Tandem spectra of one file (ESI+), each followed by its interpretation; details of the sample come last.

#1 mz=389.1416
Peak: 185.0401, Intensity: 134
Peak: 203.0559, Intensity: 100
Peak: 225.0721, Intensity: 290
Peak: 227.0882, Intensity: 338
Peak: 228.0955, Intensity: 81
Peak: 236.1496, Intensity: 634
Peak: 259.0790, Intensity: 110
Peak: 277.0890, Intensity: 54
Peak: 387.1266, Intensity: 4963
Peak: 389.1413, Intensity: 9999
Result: Ion formula probably C15H26NaO10+. Another ion of the same compound would help confirm this. Retention 3.0 min.

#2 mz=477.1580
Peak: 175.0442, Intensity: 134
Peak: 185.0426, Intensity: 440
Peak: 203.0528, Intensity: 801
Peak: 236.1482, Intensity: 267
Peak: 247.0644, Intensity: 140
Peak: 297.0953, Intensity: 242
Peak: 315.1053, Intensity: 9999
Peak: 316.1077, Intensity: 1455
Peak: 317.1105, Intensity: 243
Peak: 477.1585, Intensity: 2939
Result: Ion formula probably C18H30NaO13+. Estimated probability 0.89. Retention 3.0 min.
Peak assignments: m/z 477.1585 C18H30NaO13+ precursor; m/z 315.1053 C12H20NaO8+; m/z 203.0528 C6H12NaO6+; m/z 185.0426 C6H10NaO5+
Ranked candidates for C18H30O13 [M+Na]+: CC(=O)OCC1(OC2OC(CO)C(O)C(O)C2O)OC(CO)C(O)C1OC(=O)C(C)C: 0.20; CC(=O)CC(C)C(=O)OCC1(OC2OC(CO)C(O)C(O)C2O)OC(CO)C(O)C1O: 0.18; CC(=O)C(C)(C)C(=O)OC1C(O)C(CO)OC1(CO)OC1OC(CO)C(O)C(O)C1O: 0.09; CC(=O)OC1C(O)C(CO)OC1(COC(=O)C(C)C)OC1OC(CO)C(O)C(O)C1O: 0.07; CC(=O)CCCC(=O)OCC1OC(OC2(CO)OC(CO)C(O)C2O)C(O)C(O)C1O: 0.04; other: 0.42

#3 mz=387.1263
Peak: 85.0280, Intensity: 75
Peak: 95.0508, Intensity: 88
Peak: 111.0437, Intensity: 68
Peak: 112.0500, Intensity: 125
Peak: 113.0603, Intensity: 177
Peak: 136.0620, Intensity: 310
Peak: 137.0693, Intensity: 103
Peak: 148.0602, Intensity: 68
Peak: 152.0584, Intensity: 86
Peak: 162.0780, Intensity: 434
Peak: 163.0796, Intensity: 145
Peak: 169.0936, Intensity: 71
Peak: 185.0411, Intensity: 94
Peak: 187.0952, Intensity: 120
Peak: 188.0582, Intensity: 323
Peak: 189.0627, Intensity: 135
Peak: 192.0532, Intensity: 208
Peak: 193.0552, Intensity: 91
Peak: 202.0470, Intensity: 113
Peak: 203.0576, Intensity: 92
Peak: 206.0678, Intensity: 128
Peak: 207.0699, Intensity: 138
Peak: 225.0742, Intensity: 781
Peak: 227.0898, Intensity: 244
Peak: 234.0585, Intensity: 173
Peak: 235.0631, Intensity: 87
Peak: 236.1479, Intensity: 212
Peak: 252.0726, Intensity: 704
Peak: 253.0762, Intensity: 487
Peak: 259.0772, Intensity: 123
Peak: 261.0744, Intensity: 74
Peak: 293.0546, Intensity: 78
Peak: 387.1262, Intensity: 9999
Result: Neutral losses: C6H10O5 to 225.0742. By mass alone: 113.0603 C6H9O2+, 112.0500 C4H6N3O+, 85.0280 C4H5O2+. Formula: undetermined. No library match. Retention 3.0 min.

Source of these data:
Source: Ulva
MS platform: maXis
Preparation in this study: 50% methanol/water extracts of dried seaweed; LC-MS/MS on a Bruker maXis qTOF.
Material: seaweed thallus
Extract: 50% methanol/water
Project: Macroalgae samples from Kona, HI
